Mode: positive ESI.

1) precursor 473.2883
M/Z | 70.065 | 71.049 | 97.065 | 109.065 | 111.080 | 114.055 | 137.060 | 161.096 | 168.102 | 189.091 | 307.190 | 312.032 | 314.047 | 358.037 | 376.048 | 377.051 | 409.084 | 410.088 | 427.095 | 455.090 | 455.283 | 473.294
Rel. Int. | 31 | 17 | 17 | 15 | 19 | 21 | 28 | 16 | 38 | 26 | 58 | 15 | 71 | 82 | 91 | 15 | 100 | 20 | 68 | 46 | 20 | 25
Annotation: By mass alone: 168.102 C9H14NO2+, 137.060 C8H9O2+, 114.055 C5H8NO2+, 111.080 C7H11O+, 109.065 C7H9O+, 97.065 C6H9O+, 71.049 C4H7O+, 70.065 C4H8N+. Formula: undetermined. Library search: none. Retention time: 4.8 min.

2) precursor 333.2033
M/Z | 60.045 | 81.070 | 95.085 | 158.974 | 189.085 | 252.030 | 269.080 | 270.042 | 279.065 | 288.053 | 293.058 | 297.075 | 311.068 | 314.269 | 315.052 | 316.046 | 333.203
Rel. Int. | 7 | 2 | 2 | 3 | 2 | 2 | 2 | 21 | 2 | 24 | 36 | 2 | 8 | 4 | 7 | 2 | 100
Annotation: Tentative composition C18H30NaO4+. This scan alone may not settle the call. Retention time: 4.8 min.

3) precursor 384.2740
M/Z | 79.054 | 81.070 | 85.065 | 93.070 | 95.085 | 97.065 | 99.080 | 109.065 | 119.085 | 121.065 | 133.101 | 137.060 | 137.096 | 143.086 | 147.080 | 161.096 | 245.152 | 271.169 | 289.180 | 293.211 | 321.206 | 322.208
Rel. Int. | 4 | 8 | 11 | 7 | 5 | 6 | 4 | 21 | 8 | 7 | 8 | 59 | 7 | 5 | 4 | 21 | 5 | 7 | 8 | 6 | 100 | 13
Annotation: Tentative composition C21H38NO5+. Retention time: 4.8 min.

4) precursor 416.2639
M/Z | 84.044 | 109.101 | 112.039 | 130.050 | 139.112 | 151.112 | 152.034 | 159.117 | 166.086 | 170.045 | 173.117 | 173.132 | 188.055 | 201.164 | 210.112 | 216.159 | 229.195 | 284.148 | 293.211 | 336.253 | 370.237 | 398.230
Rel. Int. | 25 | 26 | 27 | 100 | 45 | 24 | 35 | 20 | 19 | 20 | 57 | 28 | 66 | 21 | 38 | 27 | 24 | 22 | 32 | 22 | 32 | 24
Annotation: C21H38NO7+; most likely C21H37NO7 as [M+H]+. No structure assigned. Retention time: 4.9 min.

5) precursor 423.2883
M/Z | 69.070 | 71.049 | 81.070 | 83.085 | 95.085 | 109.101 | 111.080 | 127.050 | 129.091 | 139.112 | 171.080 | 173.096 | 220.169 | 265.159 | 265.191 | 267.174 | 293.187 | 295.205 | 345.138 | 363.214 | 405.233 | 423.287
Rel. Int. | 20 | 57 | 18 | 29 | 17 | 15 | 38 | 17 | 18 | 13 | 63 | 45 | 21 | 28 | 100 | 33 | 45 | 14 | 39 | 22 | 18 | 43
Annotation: Tentative composition C28H39O3+. This scan alone may not settle the call. Retention time: 4.9 min.

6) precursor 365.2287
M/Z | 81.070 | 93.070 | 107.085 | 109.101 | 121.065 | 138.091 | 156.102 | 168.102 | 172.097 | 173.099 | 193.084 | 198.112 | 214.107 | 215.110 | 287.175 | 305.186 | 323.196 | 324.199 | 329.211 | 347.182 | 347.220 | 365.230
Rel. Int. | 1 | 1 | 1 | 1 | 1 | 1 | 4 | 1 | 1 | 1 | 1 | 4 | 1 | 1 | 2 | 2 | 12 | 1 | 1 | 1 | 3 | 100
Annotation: By mass alone: 172.097 C8H14NO3+, 156.102 C8H14NO2+, 121.065 C8H9O+, 109.101 C8H13+, 107.085 C8H11+, 93.070 C7H9+, 81.070 C6H9+. Formula: undetermined. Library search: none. Retention time: 4.9 min.

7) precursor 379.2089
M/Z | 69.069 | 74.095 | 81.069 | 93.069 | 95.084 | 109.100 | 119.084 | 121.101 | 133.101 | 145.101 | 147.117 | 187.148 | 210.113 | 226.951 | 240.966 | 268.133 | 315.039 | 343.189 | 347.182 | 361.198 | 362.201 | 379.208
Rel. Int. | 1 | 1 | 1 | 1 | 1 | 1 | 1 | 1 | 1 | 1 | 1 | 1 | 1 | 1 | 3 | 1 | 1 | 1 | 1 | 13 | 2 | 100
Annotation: Mass differences fit H2O to 361.198, CH4O to 347.182. C19H32NaO6+; most likely C19H32O6 as [M+Na]+. No structure assigned. Retention time: 4.9 min.

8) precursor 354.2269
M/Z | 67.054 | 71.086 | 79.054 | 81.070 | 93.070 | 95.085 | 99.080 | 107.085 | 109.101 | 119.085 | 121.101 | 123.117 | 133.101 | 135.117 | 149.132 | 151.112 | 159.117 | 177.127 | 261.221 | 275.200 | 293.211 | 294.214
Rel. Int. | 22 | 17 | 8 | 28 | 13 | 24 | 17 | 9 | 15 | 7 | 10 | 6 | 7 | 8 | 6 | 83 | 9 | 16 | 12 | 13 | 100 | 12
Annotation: Tentative composition C19H32NO5+. Retention time: 4.9 min.

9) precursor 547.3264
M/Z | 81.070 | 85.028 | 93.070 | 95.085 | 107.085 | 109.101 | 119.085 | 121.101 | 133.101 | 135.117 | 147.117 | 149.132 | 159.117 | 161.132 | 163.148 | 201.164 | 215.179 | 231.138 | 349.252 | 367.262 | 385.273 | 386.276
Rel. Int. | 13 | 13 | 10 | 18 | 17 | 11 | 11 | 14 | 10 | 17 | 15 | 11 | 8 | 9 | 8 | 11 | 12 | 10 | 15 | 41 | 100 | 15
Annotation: Mass differences fit C6H10O5 to 385.273, C6H12O6 to 367.262. C31H47O8+; most likely C31H46O8 as [M+H]+. No structure assigned. Retention time: 4.9 min.

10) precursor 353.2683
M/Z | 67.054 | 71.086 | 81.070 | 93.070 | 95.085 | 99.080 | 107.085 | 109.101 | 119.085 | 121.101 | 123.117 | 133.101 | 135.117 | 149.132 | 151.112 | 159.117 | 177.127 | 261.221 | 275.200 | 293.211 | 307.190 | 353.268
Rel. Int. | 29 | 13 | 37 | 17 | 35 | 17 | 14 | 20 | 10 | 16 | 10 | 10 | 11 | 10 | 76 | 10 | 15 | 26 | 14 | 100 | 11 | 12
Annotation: Tentatively the lipid MG 18:3 (C21H36O4, [M+H]+). Retention time: 4.9 min.

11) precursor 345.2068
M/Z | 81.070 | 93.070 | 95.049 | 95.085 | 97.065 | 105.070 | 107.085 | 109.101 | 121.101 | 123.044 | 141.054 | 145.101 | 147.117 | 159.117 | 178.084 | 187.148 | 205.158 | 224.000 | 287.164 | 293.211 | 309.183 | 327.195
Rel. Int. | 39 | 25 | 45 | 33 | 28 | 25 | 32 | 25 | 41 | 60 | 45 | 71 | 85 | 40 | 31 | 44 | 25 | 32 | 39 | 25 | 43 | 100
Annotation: Mass differences fit H2O to 327.195. By mass alone: 159.117 C12H15+, 147.117 C11H15+, 145.101 C11H13+, 141.054 C7H9O3+, 123.044 C7H7O2+, 95.085 C7H11+, 95.049 C6H7O+, 81.070 C6H9+. Formula: undetermined. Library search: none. Retention time: 4.9 min.

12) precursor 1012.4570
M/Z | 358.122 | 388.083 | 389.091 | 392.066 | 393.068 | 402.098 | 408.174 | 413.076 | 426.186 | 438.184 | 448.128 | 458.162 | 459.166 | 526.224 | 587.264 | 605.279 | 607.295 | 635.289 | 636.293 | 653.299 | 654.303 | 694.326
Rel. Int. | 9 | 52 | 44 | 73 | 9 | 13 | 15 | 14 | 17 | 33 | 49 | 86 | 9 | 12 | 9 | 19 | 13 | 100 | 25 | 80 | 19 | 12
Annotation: Formula: undetermined. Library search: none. Retention time: 4.9 min.

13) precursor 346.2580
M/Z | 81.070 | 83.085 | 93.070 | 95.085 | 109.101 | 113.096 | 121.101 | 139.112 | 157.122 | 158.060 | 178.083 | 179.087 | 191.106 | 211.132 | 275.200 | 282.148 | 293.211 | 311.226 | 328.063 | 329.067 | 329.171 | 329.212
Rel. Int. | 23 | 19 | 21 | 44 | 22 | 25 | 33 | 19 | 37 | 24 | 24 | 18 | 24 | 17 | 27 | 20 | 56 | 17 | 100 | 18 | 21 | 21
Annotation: C18H36NO5+; most likely C18H32O5 as [M+NH4]+. No structure assigned. Retention time: 4.9 min.

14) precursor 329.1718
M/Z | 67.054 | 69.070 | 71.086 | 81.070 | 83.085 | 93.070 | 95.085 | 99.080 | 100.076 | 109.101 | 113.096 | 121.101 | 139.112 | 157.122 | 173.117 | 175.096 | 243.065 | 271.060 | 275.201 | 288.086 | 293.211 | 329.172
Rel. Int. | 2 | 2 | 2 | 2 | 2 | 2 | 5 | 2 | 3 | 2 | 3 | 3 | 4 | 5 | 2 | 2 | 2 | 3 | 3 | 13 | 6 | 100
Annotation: C18H26NaO4+; most likely C18H26O4 as [M+Na]+. No structure assigned. This scan alone may not settle the call. Retention time: 5.0 min.

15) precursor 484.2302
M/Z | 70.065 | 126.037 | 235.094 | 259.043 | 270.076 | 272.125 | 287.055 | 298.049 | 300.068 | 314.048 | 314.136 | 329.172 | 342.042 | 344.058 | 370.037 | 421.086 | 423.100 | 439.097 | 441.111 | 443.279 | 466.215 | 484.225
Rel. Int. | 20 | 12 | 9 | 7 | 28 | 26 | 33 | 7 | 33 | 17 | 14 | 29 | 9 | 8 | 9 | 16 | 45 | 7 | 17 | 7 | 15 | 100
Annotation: By mass alone: 70.065 C4H8N+. Formula: undetermined. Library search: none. Retention time: 5.0 min.

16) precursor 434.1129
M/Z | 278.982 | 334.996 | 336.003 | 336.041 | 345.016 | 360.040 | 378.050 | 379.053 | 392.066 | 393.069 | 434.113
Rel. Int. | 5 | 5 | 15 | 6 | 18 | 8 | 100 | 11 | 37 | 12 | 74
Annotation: Mass differences fit C3H6 to 392.066, C4H8 to 378.050. Formula: undetermined. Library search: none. Retention time: 5.0 min.

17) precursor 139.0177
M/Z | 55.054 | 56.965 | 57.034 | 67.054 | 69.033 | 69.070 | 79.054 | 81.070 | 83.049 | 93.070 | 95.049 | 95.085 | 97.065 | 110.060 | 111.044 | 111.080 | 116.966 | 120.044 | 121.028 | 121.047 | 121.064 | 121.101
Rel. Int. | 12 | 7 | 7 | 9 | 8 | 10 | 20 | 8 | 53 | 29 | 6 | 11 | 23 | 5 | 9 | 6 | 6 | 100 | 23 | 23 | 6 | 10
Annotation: Likely calcium adduct ion: CaC4H7N2O+. This scan alone may not settle the call. Retention time: 5.0 min.

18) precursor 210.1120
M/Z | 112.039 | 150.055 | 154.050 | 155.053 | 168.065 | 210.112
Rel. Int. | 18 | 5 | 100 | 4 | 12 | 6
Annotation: Mass differences fit C3H6 to 168.065, C4H8 to 154.050. C11H16NO3+; most likely C11H15NO3 as [M+H]+. No structure assigned. Retention time: 5.0 min.

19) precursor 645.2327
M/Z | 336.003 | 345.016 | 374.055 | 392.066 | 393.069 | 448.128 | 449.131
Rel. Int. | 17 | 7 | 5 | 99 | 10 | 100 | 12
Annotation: Tentative composition C33H39O13+. What was isolated is the M+2 isotope of that ion. Retention time: 5.0 min.

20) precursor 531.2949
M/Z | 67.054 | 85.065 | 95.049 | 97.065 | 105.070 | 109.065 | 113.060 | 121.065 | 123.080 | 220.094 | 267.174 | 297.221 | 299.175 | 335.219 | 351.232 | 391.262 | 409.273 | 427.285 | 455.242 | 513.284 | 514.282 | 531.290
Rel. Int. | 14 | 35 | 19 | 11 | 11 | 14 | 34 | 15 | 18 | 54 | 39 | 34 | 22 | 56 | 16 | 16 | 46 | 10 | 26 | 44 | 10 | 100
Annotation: Mass differences fit H2O to 513.284, C6H12O6 to 351.232. By mass alone: 123.080 C8H11O+, 121.065 C8H9O+, 113.060 C6H9O2+, 109.065 C7H9O+, 97.065 C6H9O+, 95.049 C6H7O+, 85.065 C5H9O+, 67.054 C5H7+. Formula: undetermined. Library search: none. Retention time: 5.0 min.

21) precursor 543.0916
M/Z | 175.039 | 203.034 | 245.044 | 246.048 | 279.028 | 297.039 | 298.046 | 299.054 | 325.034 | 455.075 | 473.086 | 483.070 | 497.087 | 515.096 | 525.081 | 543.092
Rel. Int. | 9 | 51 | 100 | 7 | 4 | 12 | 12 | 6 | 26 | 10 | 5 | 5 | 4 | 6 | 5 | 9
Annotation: C29H19O11+; most likely C29H18O11 as [M+H]+. No structure assigned. Retention time: 5.0 min.

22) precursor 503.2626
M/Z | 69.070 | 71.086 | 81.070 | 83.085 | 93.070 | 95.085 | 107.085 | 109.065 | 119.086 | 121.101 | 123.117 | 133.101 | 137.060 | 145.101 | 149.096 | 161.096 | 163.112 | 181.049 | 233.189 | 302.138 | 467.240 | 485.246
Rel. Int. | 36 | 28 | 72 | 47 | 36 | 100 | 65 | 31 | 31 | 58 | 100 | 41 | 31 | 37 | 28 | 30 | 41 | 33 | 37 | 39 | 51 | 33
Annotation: Tentative composition C28H39O8+. Retention time: 5.1 min.

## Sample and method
Species: Alternaria
Instrument: Q Exactive
Study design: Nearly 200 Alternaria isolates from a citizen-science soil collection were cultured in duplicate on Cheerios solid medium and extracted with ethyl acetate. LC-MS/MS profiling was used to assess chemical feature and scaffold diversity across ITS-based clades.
Extract: ethyl acetate
Method: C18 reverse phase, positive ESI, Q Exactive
Time: 3 weeks
Material: fungal culture extract
Dataset: Chemical and Genetic Fungal Diversity
